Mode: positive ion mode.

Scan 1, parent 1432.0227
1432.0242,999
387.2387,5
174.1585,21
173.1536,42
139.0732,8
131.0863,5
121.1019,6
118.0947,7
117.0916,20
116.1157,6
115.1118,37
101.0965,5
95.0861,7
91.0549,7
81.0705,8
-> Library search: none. No confident formula. Fragments with one fitting formula: 131.0863 C10H11+, 121.1019 C9H13+, 117.0916 C6H13O2+, 95.0861 C7H11+, 91.0549 C7H7+, 81.0705 C6H9+. Possible markers: 91.0549 (benzyl or tropylium). Observed at 433 s.

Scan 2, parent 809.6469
809.6465,999 C46H90NaO9+ precursor
728.5232,5
728.0065,14
727.5059,59
553.4069,8 C30H58NaO7+
525.3721,9
283.2632,8 C18H35O2+
233.1778,5
175.1330,8 C9H19O3+
173.1536,18 C10H21O2+
129.0912,8 C7H13O2+
117.0911,23 C6H13O2+
117.0547,8 C5H9O3+
115.1119,12 C7H15O+
115.0756,11 C6H11O2+
87.0445,7 C4H7O2+
-> Tentative composition C46H90NaO9+. Another ion of the same compound would help confirm this. Observed at 433 s.

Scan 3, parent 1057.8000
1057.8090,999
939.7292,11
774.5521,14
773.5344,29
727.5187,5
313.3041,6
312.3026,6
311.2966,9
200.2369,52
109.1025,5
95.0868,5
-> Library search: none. No confident formula. Fragments with one fitting formula: 109.1025 C8H13+, 95.0868 C7H11+. Observed at 443 s.

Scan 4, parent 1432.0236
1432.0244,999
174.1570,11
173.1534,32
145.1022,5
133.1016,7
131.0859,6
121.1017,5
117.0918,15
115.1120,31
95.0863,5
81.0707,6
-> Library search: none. No confident formula. Fragments with one fitting formula: 145.1022 C11H13+, 131.0859 C10H11+, 121.1017 C9H13+, 117.0918 C6H13O2+, 95.0863 C7H11+, 81.0707 C6H9+. Observed at 445 s.

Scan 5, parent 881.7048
881.7041,999 C50H98NaO10+ precursor
598.4375,10
597.4323,24 C32H62NaO8+
117.0912,7 C6H13O2+
101.0599,11 C5H9O2+
89.0601,7
87.0453,5 C4H7O2+
-> Tentative composition C50H98NaO10+. Observed at 449 s.
Ranked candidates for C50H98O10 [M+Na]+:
  CCCCCCCCCCCCCCCCCC(=O)OCCOCCOCCOCCOCCOCCOCCOC(=O)CCCCCCCCCCCCCCCCC: 36%
  CCCCCCCCCCCCCCCCCC(=O)OCC(COCCOCCOCCOCCOCCOC)OC(=O)CCCCCCCCCCCCCCCCC: 9%
  none of these: 55%

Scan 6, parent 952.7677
952.7663,21 C52H106NO13+ precursor
312.2971,27
311.2939,110 C20H39O2+
284.2661,194
283.2627,999 C18H35O2+
255.2314,108 C16H31O2+
-> C52H106NO13+; most likely C52H102O13 as [M+NH4]+. No structure assigned. Likely class: Glycerolipids. Observed at 450 s.
Ranked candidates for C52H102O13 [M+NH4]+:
  CCCCCCCCCCCCCCCC(=O)OCCOCCOCCOCCOCCOCCOCCOCCOCCOCCOC(=O)CCCCCCCCCCCCCCC: 45%
  CCCCCCCCCCCCCCCCCC(=O)OCCOCCOCCOCCOCCOCCOCCOCCOCCOCCOC(=O)CCCCCCCCCCCCC (in silico): 6%
  none of these: 49%

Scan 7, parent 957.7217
957.7199,999 C52H102NaO13+ precursor
702.4861,10
701.4793,26 C36H70NaO11+
312.3029,6
311.2991,7
284.2672,12
283.2676,13
256.2371,5
255.2357,16
115.0765,8 C6H11O2+
101.0601,55 C5H9O2+
89.0610,10
87.0451,5 C4H7O2+
-> C52H102NaO13+; most likely C52H102O13 as [M+Na]+. No structure assigned. Likely class: Glycerolipids. Another ion of the same compound would help confirm this. Observed at 450 s.

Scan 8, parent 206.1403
206.1397,52 C10H16N5+ precursor
184.0014,169
166.0975,124
165.9909,83
165.1134,545 C8H13N4+ (loss of C2H3N)
156.9906,37
149.0903,61
149.0710,142 C6H7N5+•
148.0868,687 C8H10N3+ (loss of C2H6N2)
143.9967,36
133.9747,402
124.0870,219 C6H10N3+ (loss of C4H6N2)
116.9730,50
115.9643,999
108.0640,47
107.0607,644 C6H7N2+ (loss of C4H9N3)
84.9602,110
83.0609,70 C4H7N2+
-> Tentative composition C10H16N5+. A better scan would help confirm this. Observed at 466 s.

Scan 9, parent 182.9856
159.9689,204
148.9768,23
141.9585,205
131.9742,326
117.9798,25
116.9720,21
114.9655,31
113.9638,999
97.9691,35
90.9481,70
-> Likely inorganic or metal-containing ion. Observed at 468 s.

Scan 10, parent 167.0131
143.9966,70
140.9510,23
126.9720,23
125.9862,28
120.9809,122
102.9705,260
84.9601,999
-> Likely inorganic or metal-containing ion. Observed at 468 s.

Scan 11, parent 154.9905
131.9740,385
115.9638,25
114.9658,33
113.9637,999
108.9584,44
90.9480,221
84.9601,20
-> Likely inorganic or metal-containing ion. Observed at 469 s.

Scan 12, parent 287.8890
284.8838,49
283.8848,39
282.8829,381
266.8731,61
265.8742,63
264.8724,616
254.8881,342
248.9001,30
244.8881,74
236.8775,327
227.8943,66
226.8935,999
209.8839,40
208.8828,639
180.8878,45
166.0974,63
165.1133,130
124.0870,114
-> Likely inorganic or metal-containing ion. Observed at 470 s.

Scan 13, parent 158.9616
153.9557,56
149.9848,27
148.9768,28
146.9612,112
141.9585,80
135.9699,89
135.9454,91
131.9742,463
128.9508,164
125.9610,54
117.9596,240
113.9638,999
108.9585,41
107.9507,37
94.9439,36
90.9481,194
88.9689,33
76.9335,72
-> Likely inorganic or metal-containing ion. Observed at 472 s.

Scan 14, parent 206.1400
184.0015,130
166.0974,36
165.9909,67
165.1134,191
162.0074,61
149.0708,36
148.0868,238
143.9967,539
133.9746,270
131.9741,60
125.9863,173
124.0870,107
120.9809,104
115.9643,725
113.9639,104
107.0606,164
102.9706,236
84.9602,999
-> Tentative composition C10H16N5+. A better scan would help confirm this. Much of the strong signal is not assigned to this ion. Observed at 472 s.

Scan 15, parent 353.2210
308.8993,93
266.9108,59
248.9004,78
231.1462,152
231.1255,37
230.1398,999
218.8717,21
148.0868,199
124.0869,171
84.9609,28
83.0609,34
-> Probably not a sample metabolite as such: magnesium adduct ion, MgC13H35N3O4S+. Observed at 473 s.

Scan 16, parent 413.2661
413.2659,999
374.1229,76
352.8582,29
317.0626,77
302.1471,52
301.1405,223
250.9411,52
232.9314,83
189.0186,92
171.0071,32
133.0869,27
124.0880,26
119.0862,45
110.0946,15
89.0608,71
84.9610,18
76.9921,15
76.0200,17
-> [M+Na]+ of C24H38O4; a weak lead is Diisooctyl phthalate, CC(C)CCCCCOC(=O)c1ccccc1C(=O)OCCCCCC(C)C or something close to it. Observed at 474 s.

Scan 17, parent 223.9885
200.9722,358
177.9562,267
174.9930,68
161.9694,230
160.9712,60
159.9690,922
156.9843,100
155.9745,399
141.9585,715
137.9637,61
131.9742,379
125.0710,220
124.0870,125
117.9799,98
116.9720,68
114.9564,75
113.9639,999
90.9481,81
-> Likely inorganic or metal-containing ion. Observed at 474 s.

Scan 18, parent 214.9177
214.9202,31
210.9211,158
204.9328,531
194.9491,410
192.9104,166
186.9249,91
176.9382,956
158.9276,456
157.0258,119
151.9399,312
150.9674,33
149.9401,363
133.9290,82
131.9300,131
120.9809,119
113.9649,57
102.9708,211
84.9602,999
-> Likely inorganic or metal-containing ion. Observed at 476 s.

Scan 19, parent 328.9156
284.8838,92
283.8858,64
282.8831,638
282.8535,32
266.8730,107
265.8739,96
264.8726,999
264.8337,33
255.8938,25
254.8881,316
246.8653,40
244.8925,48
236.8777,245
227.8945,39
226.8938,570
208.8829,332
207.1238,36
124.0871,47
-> Likely inorganic or metal-containing ion. Observed at 476 s.

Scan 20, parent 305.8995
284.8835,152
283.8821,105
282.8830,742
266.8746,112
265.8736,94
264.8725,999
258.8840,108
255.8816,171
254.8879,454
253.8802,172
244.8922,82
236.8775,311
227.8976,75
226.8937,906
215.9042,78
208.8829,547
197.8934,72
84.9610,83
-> Likely inorganic or metal-containing ion. Observed at 476 s.

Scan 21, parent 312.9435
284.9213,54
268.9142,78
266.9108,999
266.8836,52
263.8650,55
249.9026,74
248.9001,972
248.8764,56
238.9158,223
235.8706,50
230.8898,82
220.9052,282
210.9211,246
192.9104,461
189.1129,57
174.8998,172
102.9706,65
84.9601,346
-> Likely inorganic or metal-containing ion. Observed at 476 s.

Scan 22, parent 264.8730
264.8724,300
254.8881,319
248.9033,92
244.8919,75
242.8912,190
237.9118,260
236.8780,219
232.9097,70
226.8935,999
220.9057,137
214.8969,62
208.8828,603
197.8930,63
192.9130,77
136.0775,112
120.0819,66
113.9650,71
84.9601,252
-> Likely inorganic or metal-containing ion. Observed at 477 s.

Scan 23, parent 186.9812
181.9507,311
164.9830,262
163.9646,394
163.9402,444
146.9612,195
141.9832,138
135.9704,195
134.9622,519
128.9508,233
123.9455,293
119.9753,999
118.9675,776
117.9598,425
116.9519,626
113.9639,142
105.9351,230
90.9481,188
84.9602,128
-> Likely inorganic or metal-containing ion. Observed at 477 s.

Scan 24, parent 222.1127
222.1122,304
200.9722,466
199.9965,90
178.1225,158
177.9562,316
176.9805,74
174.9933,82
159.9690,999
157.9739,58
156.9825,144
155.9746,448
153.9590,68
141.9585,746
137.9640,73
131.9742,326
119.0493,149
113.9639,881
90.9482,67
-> The ion is C12H16NO3+. A better scan would help confirm this. Much of the strong signal is not assigned to this ion. Observed at 477 s.

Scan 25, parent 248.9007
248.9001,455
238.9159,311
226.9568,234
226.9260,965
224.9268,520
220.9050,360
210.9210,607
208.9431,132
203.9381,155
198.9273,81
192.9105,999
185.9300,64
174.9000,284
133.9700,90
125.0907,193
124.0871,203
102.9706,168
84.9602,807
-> Likely inorganic or metal-containing ion. Observed at 477 s.

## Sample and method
Sample origin: Homo sapiens
Instrument: Q Exactive
Preparation in this study: Dry skin swabs extracted and analysed by LC-MS on a Q Exactive; injection and extraction blanks included.
Run details: material: skin swab, left hip (dry swab); time: 2 days since placement; clinical group: pre rupture
Project: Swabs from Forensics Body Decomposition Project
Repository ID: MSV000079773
